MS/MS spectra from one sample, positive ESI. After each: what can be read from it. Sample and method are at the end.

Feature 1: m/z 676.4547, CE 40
676.4540:453 "precursor"
184.0736:10000 "C5H15NO4P+"
125.0002:1633 "C2H6O4P+"
86.0972:2969 "C5H12N+"
60.0816:860 "C3H10N+"
Result: Tentative composition C35H67NO9P+. RT 2.5 min.

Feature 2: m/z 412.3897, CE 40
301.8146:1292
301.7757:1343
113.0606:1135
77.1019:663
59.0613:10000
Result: Candidate ion formulas, none certain: C24H50N3O2+ 0.61. If right, neutral C24H49N3O2, [M+H]+. Under C24H50N3O2+: fragments: 113.0606 C6H9O2+, 59.0613 C2H7N2+. RT 2.5 min.

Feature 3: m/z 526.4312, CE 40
419.4657:1987
327.2031:8374 "C14H31O8+ (C13H29N lost)"
133.0864:5845
89.0604:10000
88.1124:2788
Result: Tentative composition C27H60NO8+. Class: Organooxygen compounds. Confidence 0.75. RT 2.5 min.

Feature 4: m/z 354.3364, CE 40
354.3370:456 "precursor"
175.1331:478
103.0760:10000 "C5H11O2+"
97.1017:432 "C7H13+"
95.0861:471 "C7H11+"
87.0448:1321 "C4H7O2+"
83.0863:582 "C6H11+"
71.0864:436 "C5H11+"
69.0708:489 "C5H9+"
59.0500:3823 "C3H7O+"
57.0708:1140 "C4H9+"
55.0551:629 "C4H7+"
Result: Tentative composition C22H44NO2+. Confidence 0.50. The spectrum may be mixed. RT 2.5 min.

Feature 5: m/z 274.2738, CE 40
274.2745:10000 "precursor"
149.9122:467
106.0870:518 "C4H12NO2+ (C12H24 lost)"
88.0766:1310 "C4H10NO+ (C12H26O lost)"
70.0659:775 "C4H8N+"
57.0709:914 "C4H9+"
Result: Tentatively Lauryldiethanolamine, CCCCCCCCCCCCN(CCO)CCO or a related isomer (C16H35NO2, [M+H]+). Confidence 0.52. RT 2.5 min.
Ranked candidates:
- Palmitic acid, CCCCCCCCCCCCCCCC(=O)O as [M+NH4]+ 30%
- Lauryldiethanolamine, CCCCCCCCCCCCN(CCO)CCO as [M+H]+ 30%
- Methyl pentadecanoate, CCCCCCCCCCCCCCC(=O)OC as [M+NH4]+ 5%
- not listed 35%

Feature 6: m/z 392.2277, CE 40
301.7822:424
113.0602:10000 "C6H9O2+"
69.0343:999 "C4H5O+"
Result: Tentatively C=C(C)C(=O)OCCOCCOCCOCCOCCOC(=O)C(=C)C or a related isomer (C18H30O8, [M+NH4]+). Confidence 0.52. RT 2.6 min.
Ranked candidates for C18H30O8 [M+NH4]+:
- C=C(C)C(=O)OCCOCCOCCOCCOCCOC(=O)C(=C)C 37%
- not listed 63%

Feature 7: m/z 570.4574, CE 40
371.2271:3396
364.2805:1665
301.7964:3032
177.1131:2321 "C8H17O4+"
133.0865:6040 "C6H13O3+"
117.8354:1840
89.0604:10000 "C4H9O2+"
78.9259:1754
56.9899:1719
54.0214:1826
Result: Ion C29H64NO9+, likely [M+NH4]+ of C29H60O9; structure open. Class: Organooxygen compounds. A better scan would help confirm this. Confidence 0.92. RT 2.5 min.
Ranked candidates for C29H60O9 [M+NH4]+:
- CCCCCCCCCCCCCOCCOCCOCCOCCOCCOCCOCCOCCO 48%
- CC(C)CCCCCCCCCCOCCOCCOCCOCCOCCOCCOCCOCCO 4%
- CCCCCCCCCCCC(C)OCCOCCOCCOCCOCCOCCOCCOCCO 4%
- not listed 44%

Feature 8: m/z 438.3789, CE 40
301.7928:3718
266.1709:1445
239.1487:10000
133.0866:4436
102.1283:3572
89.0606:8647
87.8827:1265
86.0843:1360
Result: Tentative composition C23H52NO6+. A better scan would help confirm this. RT 2.5 min.

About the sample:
Organism: Homo sapiens
MS platform: Thermo Q Exactive HF hybrid Orbitrap
Sample metadata: strain: A549; material: A549 cells; treatment: mock infection (DMEM only); time: 4 days
Title: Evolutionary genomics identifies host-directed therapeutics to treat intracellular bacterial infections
